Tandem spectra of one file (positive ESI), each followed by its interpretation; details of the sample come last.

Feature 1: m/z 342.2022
1. 72.0810 | 0.71 "C4H10N+"
2. 84.0445 | 0.28 "C4H6NO+"
3. 86.0965 | 1.00 "C5H12N+"
4. 106.0651 | 0.06 "C7H8N+"
5. 114.0372 | 0.06
6. 118.0862 | 0.35 "C5H12NO2+"
7. 129.0657 | 0.11 "C5H9N2O2+"
8. 132.1019 | 0.52 "C6H14NO2+"
9. 138.0913 | 0.05 "C8H12NO+"
10. 155.1182 | 0.03
11. 160.0426 | 0.08
12. 183.1128 | 0.39 "C9H15N2O2+"
13. 197.1284 | 0.26 "C10H17N2O2+"
14. 211.1078 | 0.04
-> C16H28N3O5+; most likely C16H27N3O5 as [M+H]+. No structure assigned. Estimated probability 0.81. tR 532 s.
Possible structures for C16H27N3O5 [M+H]+ (probability): CC(C)CC(NC(=O)C(NC(=O)C1CCC(=O)N1)C(C)C)C(=O)O (in silico): 0.09; CCC(C)C(NC(=O)C(NC(=O)C1CCC(=O)N1)C(C)C)C(=O)O (in silico): 0.04; other: 0.87

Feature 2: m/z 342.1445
1. 70.0654 | 0.11 "C4H8N+"
2. 79.0544 | 0.10 "C6H7+"
3. 84.0445 | 0.07 "C4H6NO+"
4. 84.0809 | 0.12 "C5H10N+"
5. 86.0965 | 0.25 "C5H12N+"
6. 91.0539 | 0.08 "C7H7+"
7. 106.0651 | 1.00 "C7H8N+"
8. 107.0492 | 0.05 "C7H7O+"
9. 114.0372 | 0.06
10. 116.0704 | 0.06 "C5H10NO2+"
11. 118.0651 | 0.16 "C8H8N+"
12. 123.1166 | 0.04 "C9H15+"
13. 132.0808 | 0.04
14. 135.0442 | 0.17 "C8H7O2+"
15. 146.0603 | 0.09 "C9H8NO+"
16. 152.0707 | 0.06 "C8H10NO2+"
17. 160.0427 | 0.08
18. 163.0867 | 0.04
19. 191.0815 | 0.08 "C10H11N2O2+"
20. 197.1646 | 0.03
21. 201.0657 | 0.04
22. 201.1235 | 0.06
23. 202.1077 | 0.03
24. 222.0913 | 0.04 "C15H12NO+"
25. 229.1188 | 0.03
26. 245.0773 | 0.08
27. 251.1178 | 0.03
28. 273.0537 | 0.04
29. 279.1113 | 0.08
30. 297.1236 | 0.08 "C17H17N2O3+ (loss of CH3NO)"
-> Best ion formula, uncertain: C18H20N3O4+. Estimated probability 0.62. tR 513 s.

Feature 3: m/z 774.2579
1. 70.0654 | 0.05 "C4H8N+"
2. 87.0262 | 0.04
3. 91.0542 | 0.03
4. 106.0651 | 1.00 "C7H8N+"
5. 114.0372 | 0.07 "C5H8NS+"
6. 118.0651 | 0.06 "C8H8N+"
7. 146.0599 | 0.10 "C9H8NO+"
8. 160.0427 | 0.21 "C6H10NO2S+"
9. 163.0864 | 0.06 "C9H11N2O+"
10. 173.0708 | 0.08 "C10H9N2O+"
11. 191.0814 | 0.10 "C10H11N2O2+"
12. 201.0658 | 0.11
13. 203.0812 | 0.06 "C11H11N2O2+"
14. 213.0650 | 0.04
15. 219.0767 | 0.04
16. 259.0708 | 0.08
17. 266.1133 | 0.23 "C12H16N3O4+"
18. 292.0954 | 0.05
19. 296.1381 | 0.03
20. 306.1226 | 0.04
21. 324.1341 | 0.05
22. 333.0898 | 0.20
23. 334.1180 | 0.10
24. 381.1553 | 0.04
25. 456.1869 | 0.09
-> Best ion formula, uncertain: C34H44N7O10S2+. Estimated probability 0.69. tR 530 s.
Possible structures for C34H43N7O10S2 [M+H]+ (probability): CC1(C)SC(C(NC(=O)C(N)c2ccccc2)C(=O)NC(C(=O)NC(C(=O)NCC(=O)O)C2NC(C(=O)O)C(C)(C)S2)c2ccccc2)NC1C(=O)O (in silico): 0.05; CC1(C)SC(C(NC(=O)C(N)c2ccccc2)C(=O)NC(C(=O)NC(C(=O)O)C2NC(C(=O)NCC(=O)O)C(C)(C)S2)c2ccccc2)NC1C(=O)O (in silico): 0.05; other: 0.90

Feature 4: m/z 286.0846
1. 70.0654 | 0.04 "C4H8N+"
2. 82.0652 | 0.07 "C5H8N+"
3. 86.0060 | 0.11 "C3H4NS+"
4. 86.0600 | 0.03
5. 86.0965 | 0.04 "C5H12N+"
6. 98.0601 | 0.13 "C5H8NO+"
7. 108.0444 | 0.12 "C6H6NO+"
8. 116.0164 | 0.12 "C4H6NOS+"
9. 116.0705 | 0.03
10. 125.0710 | 0.14 "C6H9N2O+"
11. 138.0373 | 0.04 "C7H8NS+"
12. 140.0528 | 0.23 "C7H10NS+"
13. 144.0112 | 0.03
14. 166.0323 | 0.03
15. 183.0587 | 0.87 "C8H11N2OS+"
16. 189.0329 | 0.08 "C6H9N2O3S+ (loss of C5H7NO)"
17. 211.1076 | 0.03
18. 223.0536 | 0.09 "C10H11N2O2S+ (loss of CH5NO2)"
19. 240.0817 | 0.03
20. 243.0797 | 0.13 "C10H15N2O3S+ (loss of HNCO)"
21. 269.0587 | 0.80 "C11H13N2O4S+ (loss of NH3)"
22. 286.0851 | 1.00 "precursor"
-> Best ion formula, uncertain: C11H16N3O4S+. Estimated probability 0.50. tR 511 s.

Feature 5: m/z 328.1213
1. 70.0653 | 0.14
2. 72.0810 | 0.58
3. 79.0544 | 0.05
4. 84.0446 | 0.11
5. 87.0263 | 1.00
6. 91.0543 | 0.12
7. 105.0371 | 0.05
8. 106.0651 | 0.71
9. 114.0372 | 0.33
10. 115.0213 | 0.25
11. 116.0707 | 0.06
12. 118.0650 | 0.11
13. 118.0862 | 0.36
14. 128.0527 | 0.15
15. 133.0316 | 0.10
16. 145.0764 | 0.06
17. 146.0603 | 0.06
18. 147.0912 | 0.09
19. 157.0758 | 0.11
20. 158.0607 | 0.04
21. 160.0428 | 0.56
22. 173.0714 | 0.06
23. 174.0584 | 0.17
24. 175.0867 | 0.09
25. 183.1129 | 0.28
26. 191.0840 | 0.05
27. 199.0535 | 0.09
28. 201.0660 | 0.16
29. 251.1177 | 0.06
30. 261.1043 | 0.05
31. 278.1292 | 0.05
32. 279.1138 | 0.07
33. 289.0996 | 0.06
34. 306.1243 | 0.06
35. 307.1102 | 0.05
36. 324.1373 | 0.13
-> Low-mass fragments fit 157.0758 C10H9N2+, 147.0912 C9H11N2+, 145.0764 C9H9N2+, 118.0862 C5H12NO2+, 118.0650 C8H8N+, 116.0707 C5H10NO2+, 106.0651 C7H8N+, 91.0543 C7H7+, 84.0446 C4H6NO+, 79.0544 C6H7+, 72.0810 C4H10N+, 70.0653 C4H8N+. Ranked ion formulas (unconfirmed): C15H22NO5S+, score 0.29. tR 512 s.

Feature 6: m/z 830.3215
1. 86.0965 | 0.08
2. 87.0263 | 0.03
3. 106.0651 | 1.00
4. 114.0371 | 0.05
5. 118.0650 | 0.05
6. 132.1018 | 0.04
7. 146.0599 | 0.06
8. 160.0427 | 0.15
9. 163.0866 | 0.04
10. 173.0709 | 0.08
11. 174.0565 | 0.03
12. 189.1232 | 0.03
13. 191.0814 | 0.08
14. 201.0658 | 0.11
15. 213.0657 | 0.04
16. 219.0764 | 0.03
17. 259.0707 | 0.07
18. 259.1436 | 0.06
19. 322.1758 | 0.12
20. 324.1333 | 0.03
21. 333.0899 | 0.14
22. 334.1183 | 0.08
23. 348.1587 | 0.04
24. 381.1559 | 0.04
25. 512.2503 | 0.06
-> Low-mass fragments fit 106.0651 C7H8N+, 86.0965 C5H12N+. tR 542 s.

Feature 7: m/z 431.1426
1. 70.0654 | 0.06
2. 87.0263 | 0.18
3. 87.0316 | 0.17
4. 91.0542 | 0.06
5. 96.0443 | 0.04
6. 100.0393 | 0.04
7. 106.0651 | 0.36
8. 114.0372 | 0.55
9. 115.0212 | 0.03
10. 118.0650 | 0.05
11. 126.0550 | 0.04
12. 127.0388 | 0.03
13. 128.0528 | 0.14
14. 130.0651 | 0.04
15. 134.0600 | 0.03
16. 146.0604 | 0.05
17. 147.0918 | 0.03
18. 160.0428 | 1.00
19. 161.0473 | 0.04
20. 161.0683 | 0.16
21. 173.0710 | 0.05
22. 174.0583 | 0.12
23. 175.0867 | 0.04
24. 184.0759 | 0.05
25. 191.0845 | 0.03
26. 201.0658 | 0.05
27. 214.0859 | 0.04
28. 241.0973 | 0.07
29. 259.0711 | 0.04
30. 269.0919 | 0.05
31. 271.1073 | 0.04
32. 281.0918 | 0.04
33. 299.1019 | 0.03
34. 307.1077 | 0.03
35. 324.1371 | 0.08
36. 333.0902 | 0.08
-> Low-mass fragments fit 118.0650 C8H8N+, 106.0651 C7H8N+, 91.0542 C7H7+, 70.0654 C4H8N+. Ranked ion formulas (unconfirmed): C25H23N2O3S+, score 0.33. tR 547 s.

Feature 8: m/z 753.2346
1. 70.0654 | 0.09 "C4H8N+"
2. 86.0601 | 0.04
3. 86.0966 | 0.05 "C5H12N+"
4. 106.0650 | 0.11 "C7H8N+"
5. 114.0371 | 0.05 "C5H8NS+"
6. 160.0432 | 0.08
7. 173.0692 | 0.05 "C8H10N2NaO+"
8. 189.0872 | 0.04 "C7H13N2O4+"
9. 197.0682 | 0.11 "C10H10N2NaO+"
10. 245.0898 | 0.07
11. 255.1126 | 0.05
12. 268.1418 | 1.00 "C14H19N3NaO+"
13. 277.0945 | 0.12
14. 318.1206 | 0.04
15. 326.1474 | 0.16
16. 328.1086 | 0.04
17. 352.1269 | 0.40
18. 363.1427 | 0.08
19. 400.1300 | 0.06
20. 430.1046 | 0.11
21. 435.1625 | 0.06
22. 481.1876 | 0.15
23. 484.1950 | 0.08
24. 516.2216 | 0.20
25. 522.1770 | 0.08
26. 526.2076 | 0.07
27. 559.1615 | 0.07
28. 594.1980 | 0.10
29. 597.2804 | 0.26
30. 604.1808 | 0.05
31. 631.2676 | 0.12 "C31H40N6NaO5S+"
32. 675.2579 | 0.82 "C32H40N6NaO7S+ (loss of CH2O2S)"
33. 709.2472 | 0.05 "C32H42N6NaO7S2+ (loss of CO2)"
34. 753.2339 | 0.54 "precursor"
-> C33H42N6NaO9S2+; most likely C33H42N6O9S2 as [M+Na]+. No structure assigned. Another ion of the same compound would help confirm this. Estimated probability 0.82. tR 525 s.

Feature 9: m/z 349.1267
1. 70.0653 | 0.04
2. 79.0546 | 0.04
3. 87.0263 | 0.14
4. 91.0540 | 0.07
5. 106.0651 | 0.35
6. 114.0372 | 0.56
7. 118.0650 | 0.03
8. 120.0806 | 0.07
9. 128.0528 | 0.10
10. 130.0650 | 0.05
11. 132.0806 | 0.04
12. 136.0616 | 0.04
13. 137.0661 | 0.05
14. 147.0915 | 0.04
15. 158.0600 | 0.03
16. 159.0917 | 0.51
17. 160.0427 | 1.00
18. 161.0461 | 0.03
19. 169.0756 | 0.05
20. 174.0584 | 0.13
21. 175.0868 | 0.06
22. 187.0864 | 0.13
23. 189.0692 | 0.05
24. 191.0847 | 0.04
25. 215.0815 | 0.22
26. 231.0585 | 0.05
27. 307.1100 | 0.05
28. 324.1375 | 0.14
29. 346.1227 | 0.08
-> Best ion formula, uncertain: C16H22NaO7+. A better scan would help confirm this. Some main peaks are unassigned, so the spectrum may be mixed. tR 531 s.

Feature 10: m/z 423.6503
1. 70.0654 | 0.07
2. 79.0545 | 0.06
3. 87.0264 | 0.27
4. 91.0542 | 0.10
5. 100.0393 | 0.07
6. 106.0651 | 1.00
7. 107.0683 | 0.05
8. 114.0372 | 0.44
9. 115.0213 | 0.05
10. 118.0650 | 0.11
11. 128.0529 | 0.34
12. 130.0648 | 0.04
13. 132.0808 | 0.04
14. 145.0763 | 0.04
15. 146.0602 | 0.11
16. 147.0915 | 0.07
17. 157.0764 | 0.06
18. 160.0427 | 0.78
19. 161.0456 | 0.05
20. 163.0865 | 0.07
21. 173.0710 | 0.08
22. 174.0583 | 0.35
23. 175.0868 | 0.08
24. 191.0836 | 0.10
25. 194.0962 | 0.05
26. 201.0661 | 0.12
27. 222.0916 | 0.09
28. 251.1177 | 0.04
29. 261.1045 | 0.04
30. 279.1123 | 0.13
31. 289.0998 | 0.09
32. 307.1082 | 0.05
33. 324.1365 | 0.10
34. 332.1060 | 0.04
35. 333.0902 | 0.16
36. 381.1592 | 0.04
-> Low-mass fragments fit 157.0764 C10H9N2+, 147.0915 C9H11N2+, 118.0650 C8H8N+, 106.0651 C7H8N+, 100.0393 C4H6NO2+, 91.0542 C7H7+, 79.0545 C6H7+, 70.0654 C4H8N+. tR 543 s.

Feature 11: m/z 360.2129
1. 70.0656 | 0.03
2. 74.0238 | 0.05 "C2H4NO2+"
3. 86.0965 | 0.96 "C5H12N+"
4. 106.0651 | 0.05 "C7H8N+"
5. 132.1020 | 0.08 "C6H14NO2+"
6. 155.1178 | 0.07 "C8H15N2O+"
7. 160.0430 | 0.04
8. 183.1129 | 0.04 "C9H15N2O2+"
9. 184.0969 | 0.06 "C9H14NO3+"
10. 201.1233 | 1.00 "C9H17N2O3+"
11. 229.1182 | 0.20 "C10H17N2O4+"
-> [M+H]+ of C16H29N3O6; a weak lead is Asp-Ile-Ile, CCC(C)C(NC(=O)C(NC(=O)C(N)CC(=O)O)C(C)CC)C(=O)O or something close to it. Estimated probability 0.51. tR 518 s.

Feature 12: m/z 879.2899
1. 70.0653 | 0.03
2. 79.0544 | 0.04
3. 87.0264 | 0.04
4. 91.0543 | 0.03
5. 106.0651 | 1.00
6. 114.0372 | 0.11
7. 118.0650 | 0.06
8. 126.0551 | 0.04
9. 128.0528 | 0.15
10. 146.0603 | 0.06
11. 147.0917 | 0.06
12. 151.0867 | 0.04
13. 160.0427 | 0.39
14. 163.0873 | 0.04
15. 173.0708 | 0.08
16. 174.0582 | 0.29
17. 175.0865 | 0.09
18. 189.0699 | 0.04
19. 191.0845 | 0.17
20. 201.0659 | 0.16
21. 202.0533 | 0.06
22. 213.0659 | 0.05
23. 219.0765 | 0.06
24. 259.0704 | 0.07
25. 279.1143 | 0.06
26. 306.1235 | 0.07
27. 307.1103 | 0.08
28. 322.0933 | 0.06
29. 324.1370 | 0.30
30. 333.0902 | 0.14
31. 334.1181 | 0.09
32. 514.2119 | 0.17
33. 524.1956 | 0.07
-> Low-mass fragments fit 147.0917 C9H11N2+, 118.0650 C8H8N+, 106.0651 C7H8N+. tR 544 s.

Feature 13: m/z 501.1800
1. 70.0654 | 0.04
2. 79.0545 | 0.05 "C6H7+"
3. 87.0263 | 0.05 "C4H7S+"
4. 91.0542 | 0.06 "C7H7+"
5. 106.0651 | 1.00 "C7H8N+"
6. 107.0491 | 0.04 "C7H7O+"
7. 114.0372 | 0.08 "C5H8NS+"
8. 118.0651 | 0.10 "C8H8N+"
9. 135.0440 | 0.21 "C8H7O2+"
10. 146.0601 | 0.10 "C9H8NO+"
11. 152.0707 | 0.14 "C8H10NO2+"
12. 160.0428 | 0.19 "C6H10NO2S+"
13. 163.0867 | 0.03
14. 173.0710 | 0.09 "C10H9N2O+"
15. 174.0553 | 0.04 "C10H8NO2+"
16. 175.0864 | 0.05 "C10H11N2O+"
17. 191.0815 | 0.21 "C10H11N2O2+"
18. 201.0659 | 0.08
19. 213.0660 | 0.05
20. 222.0915 | 0.04
21. 259.0708 | 0.06
22. 279.1122 | 0.07
23. 297.1228 | 0.04
24. 333.0901 | 0.16 "C16H17N2O4S+"
25. 342.1450 | 0.08 "C18H20N3O4+"
-> Best ion formula, uncertain: C24H29N4O6S+. Estimated probability 0.78. tR 512 s.

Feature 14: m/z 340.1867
1. 70.0654 | 0.85 "C4H8N+"
2. 84.0445 | 0.26 "C4H6NO+"
3. 86.0965 | 0.48 "C5H12N+"
4. 116.0706 | 1.00 "C5H10NO2+"
5. 129.0658 | 0.05 "C5H9N2O2+"
6. 132.1019 | 0.19 "C6H14NO2+"
7. 181.0972 | 0.25 "C9H13N2O2+"
8. 186.1124 | 0.03
9. 197.1284 | 0.17 "C10H17N2O2+"
10. 209.0922 | 0.17 "C10H13N2O3+"
11. 271.0588 | 0.04
12. 299.0536 | 0.03
13. 299.0913 | 0.04
-> [M+H]+ of C16H25N3O5; a weak lead is CCC(C)C(NC(=O)C1CCC(=O)N1)C(=O)N1CCCC1C(=O)O or something close to it. Estimated probability 0.50. tR 519 s.
Possible structures for C16H25N3O5 [M+H]+ (probability): CCC(C)C(NC(=O)C1CCC(=O)N1)C(=O)N1CCCC1C(=O)O: 0.06; CC(C)CC(NC(=O)C1CCCN1C(=O)C1CCC(=O)N1)C(=O)O (in silico): 0.03; CCC(C)C(NC(=O)C1CCCN1C(=O)C1CCC(=O)N1)C(=O)O (in silico): 0.03; other: 0.88

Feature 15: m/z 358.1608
1. 70.0654 | 0.04
2. 84.0445 | 0.23 "C4H6NO+"
3. 86.0965 | 1.00 "C5H12N+"
4. 87.0263 | 0.13
5. 88.0393 | 0.12 "C3H6NO2+"
6. 91.0542 | 0.04
7. 102.0549 | 0.03
8. 106.0651 | 0.27 "C7H8N+"
9. 114.0372 | 0.18
10. 115.0215 | 0.03
11. 128.0526 | 0.05
12. 132.1019 | 0.49 "C6H14NO2+"
13. 134.0445 | 0.04 "C4H8NO4+"
14. 139.0502 | 0.05 "C6H7N2O2+"
15. 141.1021 | 0.03
16. 160.0427 | 0.42
17. 174.0584 | 0.06
18. 181.0607 | 0.18 "C8H9N2O3+"
19. 183.0586 | 0.06
20. 184.0428 | 0.04
21. 197.1284 | 0.04
22. 199.0711 | 0.06 "C8H11N2O4+"
23. 201.0665 | 0.03
24. 201.1230 | 0.03
25. 211.1073 | 0.07 "C10H15N2O3+"
26. 227.0664 | 0.07 "C9H11N2O5+"
27. 247.1288 | 0.04 "C10H19N2O5+"
28. 294.1440 | 0.03
29. 324.1369 | 0.08
30. 333.0901 | 0.04
31. 341.0803 | 0.06
-> Best ion formula, uncertain: C15H24N3O7+. Estimated probability 0.55. tR 539 s.

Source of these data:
Organism: Ampelomyces
MS platform: Q Exactive
Material: fungal Filtrate
Extract: methanol-water (1:1)
Method: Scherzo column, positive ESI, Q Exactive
Study: Tomato Endophyte Positive Mode
Tags: Tomato, Endophyte
